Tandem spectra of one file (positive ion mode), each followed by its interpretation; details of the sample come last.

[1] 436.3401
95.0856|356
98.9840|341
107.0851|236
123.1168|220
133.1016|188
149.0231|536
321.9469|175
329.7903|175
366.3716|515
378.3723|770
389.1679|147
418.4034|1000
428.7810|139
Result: Tentative composition C26H46NO4+. This scan alone may not settle the call. Eluted at 2092 s.

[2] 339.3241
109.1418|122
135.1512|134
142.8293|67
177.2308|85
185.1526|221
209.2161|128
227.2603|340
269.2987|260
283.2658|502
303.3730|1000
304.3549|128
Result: Tentative composition C22H43O2+. Some main peaks are unassigned, so the spectrum may be mixed. Eluted at 2096 s.

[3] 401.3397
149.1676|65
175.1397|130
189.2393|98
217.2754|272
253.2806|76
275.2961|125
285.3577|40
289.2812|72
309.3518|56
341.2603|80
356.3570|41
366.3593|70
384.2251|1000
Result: Ion formula C27H45O2+; adduct and structure open. This scan alone may not settle the call. Some main peaks are unassigned, so the spectrum may be mixed. Eluted at 2181 s.

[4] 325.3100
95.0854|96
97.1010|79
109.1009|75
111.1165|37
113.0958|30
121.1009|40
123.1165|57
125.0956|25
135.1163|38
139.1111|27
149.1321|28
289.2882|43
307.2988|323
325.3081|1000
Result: Fragments: 307.2988 C21H39O+, 109.1009 C8H13+, 97.1010 C7H13+, 95.0854 C7H11+. Ion C21H41O2+, likely [M+H]+ of C21H40O2; structure open. Class: Fatty Acyls. Confidence 0.94. Eluted at 2108 s.

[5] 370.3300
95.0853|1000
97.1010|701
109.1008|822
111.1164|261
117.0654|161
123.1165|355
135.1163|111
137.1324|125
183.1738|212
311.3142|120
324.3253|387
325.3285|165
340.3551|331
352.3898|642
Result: Main product ions: 324.3253 C21H42NO+, 123.1165 C9H15+, 111.1164 C8H15+, 109.1008 C8H13+, 97.1010 C7H13+, 95.0853 C7H11+. [M+H]+ of C22H43NO3; a weak lead is Gly-C20:0, CCCCCCCCCCCCCCCCCCCC(=O)NCC(=O)O or something close to it. Confidence 0.52. Eluted at 2165 s.

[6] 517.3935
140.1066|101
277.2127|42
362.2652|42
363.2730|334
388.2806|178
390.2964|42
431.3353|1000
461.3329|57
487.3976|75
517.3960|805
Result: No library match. Tentative formulas, best first: C26H53N4O6+ 0.48. Small ions: 140.1066 C8H14NO+. Eluted at 2192 s.

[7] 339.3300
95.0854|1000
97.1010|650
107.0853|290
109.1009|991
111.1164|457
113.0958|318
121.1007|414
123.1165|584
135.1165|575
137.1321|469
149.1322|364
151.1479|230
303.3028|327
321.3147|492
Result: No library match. No confident formula. Small ions: 109.1009 C8H13+, 97.1010 C7H13+, 95.0854 C7H11+. Eluted at 2165 s.

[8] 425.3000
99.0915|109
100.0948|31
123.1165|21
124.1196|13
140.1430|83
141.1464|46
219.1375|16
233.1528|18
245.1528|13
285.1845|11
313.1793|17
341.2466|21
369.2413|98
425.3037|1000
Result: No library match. No confident formula. Small ions: 140.1430 C9H18N+, 123.1165 C9H15+, 99.0915 C5H11N2+. Eluted at 2088 s.

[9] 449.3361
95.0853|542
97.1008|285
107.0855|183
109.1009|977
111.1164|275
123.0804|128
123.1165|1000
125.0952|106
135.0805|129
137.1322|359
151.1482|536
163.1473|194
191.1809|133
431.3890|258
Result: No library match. No confident formula. Small ions: 123.1165 C9H15+, 109.1009 C8H13+, 95.0853 C7H11+. Eluted at 2132 s.

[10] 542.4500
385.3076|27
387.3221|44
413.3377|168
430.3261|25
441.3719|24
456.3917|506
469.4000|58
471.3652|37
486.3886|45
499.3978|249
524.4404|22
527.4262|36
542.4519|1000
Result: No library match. Tentative formulas, best first: C30H60N3O5+ 0.11. Eluted at 2193 s.

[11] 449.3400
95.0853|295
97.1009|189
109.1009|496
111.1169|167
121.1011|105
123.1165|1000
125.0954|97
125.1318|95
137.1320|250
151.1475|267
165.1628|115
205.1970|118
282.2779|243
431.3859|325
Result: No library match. No confident formula. Small ions: 123.1165 C9H15+, 109.1009 C8H13+, 95.0853 C7H11+. Eluted at 2198 s.

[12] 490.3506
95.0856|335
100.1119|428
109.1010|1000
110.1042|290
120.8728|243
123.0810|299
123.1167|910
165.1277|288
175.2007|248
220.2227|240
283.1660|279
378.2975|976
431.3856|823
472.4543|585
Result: Tentative composition C29H48NO5+. Eluted at 2112 s.

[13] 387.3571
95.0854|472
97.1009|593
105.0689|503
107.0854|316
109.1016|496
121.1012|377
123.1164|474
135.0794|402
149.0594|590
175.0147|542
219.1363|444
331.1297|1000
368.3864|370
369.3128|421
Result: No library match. No confident formula. Small ions: 109.1016 C8H13+, 105.0689 C8H9+, 97.1009 C7H13+. Eluted at 2107 s.

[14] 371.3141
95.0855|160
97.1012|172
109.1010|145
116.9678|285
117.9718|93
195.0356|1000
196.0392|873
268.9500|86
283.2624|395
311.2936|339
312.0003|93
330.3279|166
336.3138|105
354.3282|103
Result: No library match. No confident formula. Mass differences fit C2H4O2 to 311.2936. Small ions: 109.1010 C8H13+, 97.1012 C7H13+, 95.0855 C7H11+. Eluted at 2115 s.

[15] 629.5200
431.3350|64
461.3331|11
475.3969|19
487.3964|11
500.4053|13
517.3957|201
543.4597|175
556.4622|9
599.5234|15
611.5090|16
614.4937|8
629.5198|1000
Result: Likely inorganic or metal-containing ion. This scan alone may not settle the call. Confidence 0.78. Eluted at 2101 s.

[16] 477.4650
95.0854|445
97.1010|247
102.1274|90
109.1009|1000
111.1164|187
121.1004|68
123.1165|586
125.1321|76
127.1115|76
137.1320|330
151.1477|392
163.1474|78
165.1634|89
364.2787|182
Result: Main product ions: 151.1477 C11H19+, 137.1320 C10H17+, 123.1165 C9H15+, 109.1009 C8H13+, 97.1010 C7H13+, 95.0854 C7H11+. Tentative composition C32H61O2+. Confidence 0.59. Eluted at 2176 s.

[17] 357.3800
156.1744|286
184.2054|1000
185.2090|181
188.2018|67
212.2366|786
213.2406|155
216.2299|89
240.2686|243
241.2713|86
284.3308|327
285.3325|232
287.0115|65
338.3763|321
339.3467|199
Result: Fragments: 284.3308 C19H42N+, 212.2366 C14H30N+, 184.2054 C12H26N+. Tentative composition C22H49N2O+. Confidence 0.51. Eluted at 2202 s.

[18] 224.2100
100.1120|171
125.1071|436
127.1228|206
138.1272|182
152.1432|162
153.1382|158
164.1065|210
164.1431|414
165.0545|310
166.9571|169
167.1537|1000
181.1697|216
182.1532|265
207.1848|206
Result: Tentative composition C13H26N3+. This spectrum alone may not be enough to confirm it. Confidence 0.79. Eluted at 2143 s.

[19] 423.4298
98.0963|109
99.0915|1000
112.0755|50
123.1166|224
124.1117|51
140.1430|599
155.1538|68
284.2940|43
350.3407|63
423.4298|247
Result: [M+H]+ of C27H54N2O; a weak lead is N-(2,2,6,6-tetramethylpiperidin-4-yl)octadecanamide, CCCCCCCCCCCCCCCCCC(=O)NC1CC(C)(C)NC(C)(C)C1 or something close to it. Confidence 0.65. Eluted at 2068 s.
Chance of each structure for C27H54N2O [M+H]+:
  N-(2,2,6,6-tetramethylpiperidin-4-yl)octadecanamide, CCCCCCCCCCCCCCCCCC(=O)NC1CC(C)(C)NC(C)(C)C1, p=0.65
  other, p=0.35

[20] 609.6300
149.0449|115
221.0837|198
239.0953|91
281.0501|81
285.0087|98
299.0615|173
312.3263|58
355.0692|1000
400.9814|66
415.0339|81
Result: Likely siloxane background ion. Confidence 0.95. Eluted at 2201 s.

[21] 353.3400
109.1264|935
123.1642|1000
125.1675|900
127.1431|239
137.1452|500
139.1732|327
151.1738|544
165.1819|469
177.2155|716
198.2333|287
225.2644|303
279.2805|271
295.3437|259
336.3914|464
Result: Ion formula C23H45O2+; adduct and structure open. This scan alone may not settle the call. Some main peaks are unassigned, so the spectrum may be mixed. Eluted at 2137 s.

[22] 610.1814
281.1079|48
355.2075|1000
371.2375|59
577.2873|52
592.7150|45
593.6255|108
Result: Likely siloxane background ion. This scan alone may not settle the call. Confidence 0.93. Eluted at 2111 s.

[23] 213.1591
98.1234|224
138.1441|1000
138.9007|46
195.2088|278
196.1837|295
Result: Tentative composition C11H21N2O2+. Some main peaks are unassigned, so the spectrum may be mixed. Eluted at 2136 s.

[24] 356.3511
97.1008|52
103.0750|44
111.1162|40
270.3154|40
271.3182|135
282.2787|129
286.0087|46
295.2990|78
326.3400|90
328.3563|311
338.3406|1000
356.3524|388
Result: Ion C22H46NO2+, likely [M+H]+ of C22H45NO2; structure open. Confidence 0.96. Eluted at 2058 s.
Chance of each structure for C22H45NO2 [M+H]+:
  Arachidoyl Ethanolamide, CCCCCCCCCCCCCCCCCCCC(=O)NCCO, p=0.16
  3-hydroxy-N-octadecylbutanamide, CCCCCCCCCCCCCCCCCCNC(=O)CC(C)O, p=0.03
  other, p=0.81

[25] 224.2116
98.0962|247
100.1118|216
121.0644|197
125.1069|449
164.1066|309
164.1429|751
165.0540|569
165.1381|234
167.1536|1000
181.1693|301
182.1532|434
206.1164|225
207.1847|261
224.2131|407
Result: Ion C13H26N3+, likely [M+H]+ of C13H25N3; structure open. Confidence 0.84. Eluted at 2075 s.
Chance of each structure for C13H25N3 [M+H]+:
  CC(C)C1N2CC3(C)CN1CC(C)(C2)C3N, p=0.11
  other, p=0.89

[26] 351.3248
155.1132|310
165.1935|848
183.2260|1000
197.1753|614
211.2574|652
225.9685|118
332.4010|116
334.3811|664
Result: Ion formula C23H43O2+; adduct and structure open. This scan alone may not settle the call. Some main peaks are unassigned, so the spectrum may be mixed. Eluted at 2139 s.

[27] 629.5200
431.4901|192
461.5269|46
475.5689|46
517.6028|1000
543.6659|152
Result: Likely inorganic or metal-containing ion. Confidence 0.65. Eluted at 2162 s.

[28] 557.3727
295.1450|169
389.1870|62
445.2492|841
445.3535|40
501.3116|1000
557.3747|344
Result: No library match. Tentative formulas, best first: C26H58N2O6PS+ 0.17. Mass differences fit C4H8 to 501.3116. Eluted at 2191 s.

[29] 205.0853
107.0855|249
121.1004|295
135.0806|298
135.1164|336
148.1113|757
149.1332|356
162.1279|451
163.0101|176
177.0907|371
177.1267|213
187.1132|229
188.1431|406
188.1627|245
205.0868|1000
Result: Tentative composition C12H13O3+. This spectrum alone may not be enough to confirm it. Eluted at 2155 s.

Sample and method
Organism: Homo sapiens
Acquired on: LTQ Orbitrap Velos
Preparation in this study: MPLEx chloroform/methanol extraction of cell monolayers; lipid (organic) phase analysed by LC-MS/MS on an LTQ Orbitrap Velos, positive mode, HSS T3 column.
This injection: time: 36 h; treatment: icMERS-CoV infection; method: lipidomics LC-MS/MS positive mode, HSS T3 column, LTQ Orbitrap Velos; material: primary human airway epithelial cells
Study: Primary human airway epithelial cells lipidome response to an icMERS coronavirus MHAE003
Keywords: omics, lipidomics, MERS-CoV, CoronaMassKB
